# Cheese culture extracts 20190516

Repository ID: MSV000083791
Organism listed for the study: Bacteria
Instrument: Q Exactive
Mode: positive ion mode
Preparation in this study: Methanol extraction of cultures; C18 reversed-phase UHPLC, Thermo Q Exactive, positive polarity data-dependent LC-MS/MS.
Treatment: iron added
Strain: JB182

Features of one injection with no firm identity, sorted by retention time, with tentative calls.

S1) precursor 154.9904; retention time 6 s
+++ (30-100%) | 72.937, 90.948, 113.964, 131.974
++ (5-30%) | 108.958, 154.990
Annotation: Reads as inorganic or metal-containing ion.

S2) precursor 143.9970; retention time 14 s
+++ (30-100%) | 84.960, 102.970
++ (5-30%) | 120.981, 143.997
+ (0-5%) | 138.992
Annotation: Reads as inorganic or metal-containing ion.

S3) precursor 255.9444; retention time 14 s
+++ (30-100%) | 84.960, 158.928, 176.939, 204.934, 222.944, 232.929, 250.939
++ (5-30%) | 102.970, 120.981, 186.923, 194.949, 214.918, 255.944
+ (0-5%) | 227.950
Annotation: Reads as inorganic or metal-containing ion.

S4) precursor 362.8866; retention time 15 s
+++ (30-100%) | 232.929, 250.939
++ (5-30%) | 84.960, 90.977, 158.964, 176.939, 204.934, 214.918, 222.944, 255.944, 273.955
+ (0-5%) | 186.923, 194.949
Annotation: Reads as inorganic or metal-containing ion.

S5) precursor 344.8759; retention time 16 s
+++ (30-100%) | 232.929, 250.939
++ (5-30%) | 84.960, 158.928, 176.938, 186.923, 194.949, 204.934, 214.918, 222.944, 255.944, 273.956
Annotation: Reads as inorganic or metal-containing ion.

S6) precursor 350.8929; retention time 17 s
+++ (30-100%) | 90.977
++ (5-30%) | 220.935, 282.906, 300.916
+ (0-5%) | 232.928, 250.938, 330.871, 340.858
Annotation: Reads as inorganic or metal-containing ion.

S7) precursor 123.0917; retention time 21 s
+++ (30-100%) | 123.092 [C7H11N2+ precursor]
++ (5-30%) | 80.050 [C5H6N+ loss of C2H5N], 81.070 [C6H9+ loss of CH2N2], 95.049, 96.044
+ (0-5%) | 56.965, 57.070 [C4H9+ loss of C3H2N2], 67.055 [C5H7+ loss of C2H4N2], 69.070 [C5H9+ loss of C2H2N2], 70.066 [C4H8N+ loss of C3H3N], 79.055 [C6H7+ loss of CH4N2], 82.053, 84.081 [C5H10N+ loss of C2HN], 88.023, 89.023, 95.060 [C5H7N2+ loss of C2H4], 95.086, 98.028, 100.024, 106.029, 107.031, 118.035
Annotation: Ion C7H11N2+, likely [M+H]+ of C7H10N2; structure open.
Chance of each structure for C7H10N2 [M+H]+: 3,4-diazatricyclo[4.2.1.02,5]non-3-ene, C1CC2CC1C1N=NC21: 0.08; 8-methyl-1,6-dihydro-1,3-diazocine, CC1=CCC=CN=CN1: 0.03; none of these: 0.89

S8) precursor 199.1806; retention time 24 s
+++ (30-100%) | 123.117 [C9H15+ loss of C2H8N2O], 126.091 [C7H12NO+ loss of C4H11N], 199.181 [C11H23N2O+ precursor]
++ (5-30%) | 58.066 [C3H8N+ loss of C8H15NO], 84.081 [C5H10N+ tetrahydropyridinium (piperidine type)], 167.118, 182.118, 182.154 [C11H20NO+ loss of NH3]
+ (0-5%) | 70.065 [C4H8N+ loss of C7H15NO], 86.097 [C5H12N+ loss of C6H11NO]
Annotation: Likely N-(2,2,6,6-tetramethylpiperidin-4-yl)acetamide, CC(=O)NC1CC(C)(C)NC(C)(C)C1 (C11H22N2O, [M+H]+). Likely class: Piperidines.
Chance of each structure for C11H22N2O [M+H]+: N-(2,2,6,6-tetramethylpiperidin-4-yl)acetamide, CC(=O)NC1CC(C)(C)NC(C)(C)C1: 0.74; none of these: 0.26

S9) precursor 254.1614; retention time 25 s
+++ (30-100%) | 195.113 [C10H15N2O2+ loss of CH5N3], 254.162 [C11H20N5O2+ precursor]
++ (5-30%) | 167.118 [C9H15N2O+ loss of C2H5N3O], 194.129 [C10H16N3O+ loss of CH4N2O], 237.135 [C11H17N4O2+ loss of NH3]
+ (0-5%) | 70.065 [C4H8N+ loss of C7H12N4O2]
Annotation: [M+H]+ of C11H19N5O2; a weak lead is Verpacamide A, NC(N)=NCCCC1NC(=O)C2CCCN2C1=O or something close to it.
Chance of each structure for C11H19N5O2 [M+H]+: Verpacamide A, NC(N)=NCCCC1NC(=O)C2CCCN2C1=O: 0.60; none of these: 0.40

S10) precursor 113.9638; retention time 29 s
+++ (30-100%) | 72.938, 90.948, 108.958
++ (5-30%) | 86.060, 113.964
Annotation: Probably not a sample metabolite as such: iron adduct ion, FeC2H4NO+.

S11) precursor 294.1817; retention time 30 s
+++ (30-100%) | 84.081 [C5H10N+]
++ (5-30%) | 101.108 [C5H13N2+ loss of C10H11NO3], 120.081 [C8H10N+ loss of C7H14N2O3], 129.102 [C6H13N2O+ loss of C9H11NO2], 147.113 [C6H15N2O2+ loss of C9H9NO], 277.155 [C15H21N2O3+ loss of NH3], 294.181 [C15H24N3O3+ precursor]
+ (0-5%) | 130.087 [C6H12NO2+ loss of C9H12N2O]
Annotation: [M+H]+ of C15H23N3O3; a weak lead is Lysylphenylalanine, NCCCCC(N)C(=O)NC(Cc1ccccc1)C(=O)O or something close to it.
Chance of each structure for C15H23N3O3 [M+H]+: Lysylphenylalanine, NCCCCC(N)C(=O)NC(Cc1ccccc1)C(=O)O: 0.44; phenylalanyllysine, NCCCCC(NC(=O)C(N)Cc1ccccc1)C(=O)O: 0.06; none of these: 0.50

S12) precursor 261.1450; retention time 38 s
+++ (30-100%) | 84.045 [C4H6NO+ loss of C7H15NO4], 86.097 [C5H12N+ loss of C6H9NO5], 132.102 [C6H14NO2+ loss of C5H7NO3], 197.129 [C10H17N2O2+ loss of CH2O2 + H2O], 243.135 [C11H19N2O4+ loss of H2O]
++ (5-30%) | 70.066 [C4H8N+ loss of C7H13NO5], 84.081 [C5H10N+ loss of C6H11NO5], 102.055 [C4H8NO2+ loss of C7H13NO3], 129.067 [C5H9N2O2+ loss of C6H12O3], 141.066 [C6H9N2O2+ loss of C5H12O3], 149.024, 225.125
+ (0-5%) | 129.103 [C6H13N2O+ loss of C5H8O4]
Annotation: [M+H]+ of C11H20N2O5; a weak lead is Glu-Leu, CC(C)CC(NC(=O)C(N)CCC(=O)O)C(=O)O or something close to it.
Chance of each structure for C11H20N2O5 [M+H]+: Glu-Leu, CC(C)CC(NC(=O)C(N)CCC(=O)O)C(=O)O: 0.35; glutamylisoleucine, CCC(C)C(NC(=O)C(N)CCC(=O)O)C(=O)O: 0.04; none of these: 0.61

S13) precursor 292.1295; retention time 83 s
+++ (30-100%) | 188.071 [C11H10NO2+ loss of C3H8N2O2], 205.098 [C11H13N2O2+ loss of C3H5NO2]
++ (5-30%) | 60.045 [C2H6NO+], 115.050 [C4H7N2O2+ loss of C10H11NO2], 130.065 [C9H8N+ loss of C5H10N2O4], 132.081 [C9H10N+ loss of C5H8N2O4], 146.060 [C9H8NO+ loss of C5H10N2O3], 159.092 [C10H11N2+ loss of C4H7NO4], 246.124 [C13H16N3O2+ loss of CH2O2], 292.130 [C14H18N3O4+ precursor]
Annotation: [M+H]+ of C14H17N3O4; probably NC(CO)C(=O)NC(Cc1c[nH]c2ccccc12)C(=O)O or a near isomer.
Chance of each structure for C14H17N3O4 [M+H]+: NC(CO)C(=O)NC(Cc1c[nH]c2ccccc12)C(=O)O: 0.74; none of these: 0.26

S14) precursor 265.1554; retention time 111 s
+++ (30-100%) | 72.081 [C4H10N+ loss of C10H11NO3]
++ (5-30%) | 120.081 [C8H10N+ loss of C6H11NO3], 166.087 [C9H12NO2+ loss of C5H9NO]
+ (0-5%) | 55.055 [C4H7+]
Annotation: [M+H]+ of C14H20N2O3; probably Valylphenylalanine, CC(C)C(N)C(=O)NC(Cc1ccccc1)C(=O)O or a near isomer.
Chance of each structure for C14H20N2O3 [M+H]+: Valylphenylalanine, CC(C)C(N)C(=O)NC(Cc1ccccc1)C(=O)O: 0.77; none of these: 0.23

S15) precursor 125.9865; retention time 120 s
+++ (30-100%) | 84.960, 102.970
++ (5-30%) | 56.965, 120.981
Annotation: Probably not a sample metabolite as such: calcium adduct ion, CaC3H4NO2+.
